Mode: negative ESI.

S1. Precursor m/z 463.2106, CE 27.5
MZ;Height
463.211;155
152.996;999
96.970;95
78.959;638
Likely formula C21H37O9P ([M-H]-, ion C21H36O9P-). Class: Glycerophospholipids.
Assigned peaks: 463.211 C21H36O9P- (precursor) | 152.996 C3H6O5P- | 96.970 H2O4P- | 78.959 O3P-

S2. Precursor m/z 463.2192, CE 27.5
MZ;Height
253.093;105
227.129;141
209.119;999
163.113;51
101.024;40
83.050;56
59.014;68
Likely formula C21H36O11 ([M-H]-, ion C21H35O11-).
Assigned peaks: 253.093 C9H17O8- | 227.129 C12H19O4- | 209.119 C12H17O3- | 163.113 C11H15O- | 101.024 C4H5O3- | 83.050 C5H7O- | 59.014 C2H3O2-

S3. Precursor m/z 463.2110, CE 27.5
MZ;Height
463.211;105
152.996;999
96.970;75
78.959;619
Likely formula C21H37O9P ([M-H]-, ion C21H36O9P-). Class: Glycerophospholipids.
Assigned peaks: 463.211 C21H36O9P- (precursor) | 152.996 C3H6O5P- | 96.970 H2O4P- | 78.959 O3P-

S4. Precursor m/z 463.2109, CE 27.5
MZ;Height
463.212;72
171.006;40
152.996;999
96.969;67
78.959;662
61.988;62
Likely formula C21H37O9P ([M-H]-, ion C21H36O9P-). Class: Glycerophospholipids.
Assigned peaks: 463.212 C21H36O9P- (precursor) | 171.006 C3H8O6P- | 152.996 C3H6O5P- | 96.969 H2O4P- | 78.959 O3P-

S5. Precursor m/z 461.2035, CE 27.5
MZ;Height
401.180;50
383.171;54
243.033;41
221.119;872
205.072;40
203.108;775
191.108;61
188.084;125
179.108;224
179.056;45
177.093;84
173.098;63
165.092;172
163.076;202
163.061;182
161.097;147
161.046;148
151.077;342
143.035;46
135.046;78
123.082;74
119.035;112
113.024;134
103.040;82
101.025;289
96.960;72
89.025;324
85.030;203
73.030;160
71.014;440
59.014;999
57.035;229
Likely formula C19H30O9 ([M+CH3COO]-, ion C21H33O11-).
Assigned peaks: 383.171 C19H27O8- (loss of C2H6O3) | 221.119 C13H17O3- | 205.072 C8H13O6- | 203.108 C13H15O2- | 191.108 C12H15O2- | 188.084 C12H12O2-• | 179.108 C11H15O2- | 179.056 C6H11O6- | 177.093 C11H13O2- | 173.098 C12H13O- | 165.092 C10H13O2- | 163.076 C10H11O2- | 163.061 C6H11O5- | 161.097 C11H13O- | 161.046 C6H9O5- | 151.077 C9H11O2- | 143.035 C6H7O4- | 135.046 C8H7O2- | 123.082 C8H11O- | 119.035 C4H7O4- | 113.024 C5H5O3- | 103.040 C4H7O3- | 101.025 C4H5O3- | 89.025 C3H5O3- | 85.030 C4H5O2- | 73.030 C3H5O2- | 71.014 C3H3O2- | 59.014 C2H3O2- | 57.035 C3H5O-

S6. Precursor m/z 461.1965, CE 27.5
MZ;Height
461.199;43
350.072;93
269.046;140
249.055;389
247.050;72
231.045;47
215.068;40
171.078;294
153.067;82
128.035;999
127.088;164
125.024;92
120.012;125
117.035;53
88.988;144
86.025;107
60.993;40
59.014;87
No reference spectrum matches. Tentative formulas, best first: C20H33N2O8S-, score 0.59. If right, neutral C20H34N2O8S, [M-H]-. If C20H33N2O8S-: main product ions: 269.046 C7H13N2O7S-, 247.050 C6H15O8S-, 215.068 C8H11N2O5-, 171.078 C7H11N2O3-, 153.067 C7H9N2O2-, 128.035 C5H6NO3-, 127.088 C6H11N2O-, 125.024 C6H5O3-, 120.012 C3H6NO2S-, 117.035 C8H5O-, 88.988 C2HO4-, 86.025 C3H4NO2-, 60.993 CHO3-, 59.014 C2H3O2-.

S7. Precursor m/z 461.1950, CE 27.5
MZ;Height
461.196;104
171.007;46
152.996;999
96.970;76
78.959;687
Ion formula probably C21H34O9P-.
Assigned peaks: 461.196 C21H34O9P- (precursor) | 171.007 C3H8O6P- | 152.996 C3H6O5P- | 96.970 H2O4P- | 78.959 O3P-

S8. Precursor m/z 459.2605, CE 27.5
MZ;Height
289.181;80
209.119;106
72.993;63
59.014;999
Ion formula probably C23H39O9-.
Assigned peaks: 209.119 C12H17O3- | 72.993 C2HO3- | 59.014 C2H3O2-

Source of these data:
Study organism: Cycas revoluta
Mass spectrometer: Q Exactive
Title: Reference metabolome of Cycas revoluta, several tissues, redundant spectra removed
